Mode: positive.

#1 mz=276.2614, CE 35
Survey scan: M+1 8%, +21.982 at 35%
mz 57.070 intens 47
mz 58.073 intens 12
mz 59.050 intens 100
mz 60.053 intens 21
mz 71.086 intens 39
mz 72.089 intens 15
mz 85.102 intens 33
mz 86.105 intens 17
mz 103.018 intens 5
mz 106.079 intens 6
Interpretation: C16H35O3+; most likely C16H34O3 as [M+H]+. No structure assigned. What was isolated is the M+1 isotope of that ion. (p = 0.92). Retention time: 5.5 min.

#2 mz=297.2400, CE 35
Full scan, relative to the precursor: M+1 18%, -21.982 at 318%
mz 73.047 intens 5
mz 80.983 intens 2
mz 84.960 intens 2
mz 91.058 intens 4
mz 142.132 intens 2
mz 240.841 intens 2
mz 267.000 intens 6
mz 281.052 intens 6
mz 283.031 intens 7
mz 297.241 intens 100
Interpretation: Ion formula C16H34NaO3+; adduct and structure open. Another ion of the same compound would help confirm this. Retention time: 5.5 min.

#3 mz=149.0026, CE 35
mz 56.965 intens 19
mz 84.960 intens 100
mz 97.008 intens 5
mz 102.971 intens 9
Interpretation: Reads as calcium adduct ion (CaC5H5N2O+). (p = 0.70) The spectrum may be mixed. Retention time: 5.5 min.

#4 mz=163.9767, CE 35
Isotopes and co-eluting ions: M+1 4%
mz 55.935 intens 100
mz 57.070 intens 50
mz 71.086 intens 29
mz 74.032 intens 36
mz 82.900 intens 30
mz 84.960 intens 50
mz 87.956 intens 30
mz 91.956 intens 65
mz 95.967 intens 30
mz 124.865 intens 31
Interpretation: Reads as iron adduct ion (FeC3H8O4+). (p = 0.85). Retention time: 5.5 min.

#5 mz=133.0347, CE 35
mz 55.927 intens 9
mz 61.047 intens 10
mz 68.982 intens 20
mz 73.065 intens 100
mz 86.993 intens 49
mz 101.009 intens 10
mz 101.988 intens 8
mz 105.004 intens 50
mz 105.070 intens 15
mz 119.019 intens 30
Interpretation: Reads as magnesium adduct ion (MgC3H9O4+). (p = 0.97) The spectrum may be mixed. Retention time: 5.5 min.

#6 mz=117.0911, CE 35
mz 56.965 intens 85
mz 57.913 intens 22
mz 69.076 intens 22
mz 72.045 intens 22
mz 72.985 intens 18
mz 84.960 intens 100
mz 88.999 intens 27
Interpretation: C6H13O2+; most likely C6H12O2 as [M+H]+. No structure assigned. Much of the strong signal is not assigned to this ion. The spectrum may be mixed. Retention time: 5.5 min.

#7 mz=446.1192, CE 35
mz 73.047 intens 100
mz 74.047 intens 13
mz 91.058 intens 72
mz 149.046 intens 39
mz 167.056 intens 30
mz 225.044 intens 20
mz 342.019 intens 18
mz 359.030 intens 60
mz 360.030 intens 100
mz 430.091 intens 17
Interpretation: Likely siloxane background ion. (p = 0.95). Retention time: 5.5 min.

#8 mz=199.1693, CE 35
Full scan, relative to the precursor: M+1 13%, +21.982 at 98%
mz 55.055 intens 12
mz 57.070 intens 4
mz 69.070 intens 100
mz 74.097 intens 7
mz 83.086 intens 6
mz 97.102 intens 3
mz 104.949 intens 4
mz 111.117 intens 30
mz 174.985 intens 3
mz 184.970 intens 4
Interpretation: C12H23O2+; most likely C12H22O2 as [M+H]+. No structure assigned. (p = 0.88). Retention time: 5.5 min.
Assigned peaks: 55.055: C4H7+; 57.070: C4H9+; 69.070: C5H9+; 83.086: C6H11+; 111.117: C8H15+ loss of C4H8O2

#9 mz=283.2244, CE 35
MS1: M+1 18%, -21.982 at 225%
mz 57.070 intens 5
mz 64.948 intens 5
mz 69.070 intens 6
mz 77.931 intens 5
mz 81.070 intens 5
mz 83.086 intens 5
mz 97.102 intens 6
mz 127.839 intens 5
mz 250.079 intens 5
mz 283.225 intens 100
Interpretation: Ion formula C15H32NaO3+; adduct and structure open. Another ion of the same compound would help confirm this. Retention time: 5.5 min.

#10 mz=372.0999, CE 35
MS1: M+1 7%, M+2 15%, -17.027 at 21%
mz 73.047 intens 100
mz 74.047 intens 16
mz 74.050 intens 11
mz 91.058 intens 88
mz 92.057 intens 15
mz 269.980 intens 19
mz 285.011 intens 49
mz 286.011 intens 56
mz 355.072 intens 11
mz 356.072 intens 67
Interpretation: No confident formula. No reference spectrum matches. Retention time: 5.5 min.

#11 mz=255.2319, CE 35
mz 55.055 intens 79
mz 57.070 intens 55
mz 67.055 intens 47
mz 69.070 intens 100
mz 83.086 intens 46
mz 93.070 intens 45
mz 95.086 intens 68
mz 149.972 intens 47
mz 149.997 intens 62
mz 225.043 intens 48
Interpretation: C16H31O2+; most likely C16H30O2 as [M+H]+. No structure assigned. (p = 0.75) The spectrum may be mixed. Retention time: 5.5 min.
Assigned peaks: 55.055: C4H7+; 57.070: C4H9+; 67.055: C5H7+; 69.070: C5H9+; 83.086: C6H11+; 93.070: C7H9+; 95.086: C7H11+

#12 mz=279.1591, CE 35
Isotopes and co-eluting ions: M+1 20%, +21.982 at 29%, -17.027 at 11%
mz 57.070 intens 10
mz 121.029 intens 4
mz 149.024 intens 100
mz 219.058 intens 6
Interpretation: [M+H]+ of C16H22O4; probably Dibutyl phthalate, CCCCOC(=O)c1ccccc1C(=O)OCCCC or a near isomer. Likely class: Benzene and substituted derivatives. (p = 0.82). Retention time: 5.5 min.
Structure candidates for C16H22O4 [M+H]+, most likely first: Dibutyl phthalate, CCCCOC(=O)c1ccccc1C(=O)OCCCC 0.82; Diisobutyl phthalate, CC(C)COC(=O)c1ccccc1C(=O)OCC(C)C 0.06; something else 0.12
Assigned peaks: 57.070: C4H9+; 149.024: C8H5O3+

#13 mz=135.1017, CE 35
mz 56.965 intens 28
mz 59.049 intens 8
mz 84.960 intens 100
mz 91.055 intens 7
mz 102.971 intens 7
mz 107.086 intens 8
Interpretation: Ion formula probably C6H15O3+. Much of the strong signal is not assigned to this ion. The spectrum may be mixed. Retention time: 5.6 min.

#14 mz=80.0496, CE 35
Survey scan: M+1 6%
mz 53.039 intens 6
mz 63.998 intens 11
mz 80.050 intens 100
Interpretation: Ion formula probably C5H6N+. Retention time: 5.6 min.

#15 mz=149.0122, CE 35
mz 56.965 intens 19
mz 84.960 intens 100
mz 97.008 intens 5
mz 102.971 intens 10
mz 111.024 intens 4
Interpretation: Reads as calcium adduct ion (CaC3H9O4+). (p = 0.96) The spectrum may be mixed. Retention time: 5.6 min.

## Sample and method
Sample origin: Vibrio cholerae
Mass spectrometer: Thermo Fusion Orbitrap
Sample metadata: method: rp pos; material: bacterial cells; strain: N16961 background; sample source: Bacterial origin; factor: mutanat
Project: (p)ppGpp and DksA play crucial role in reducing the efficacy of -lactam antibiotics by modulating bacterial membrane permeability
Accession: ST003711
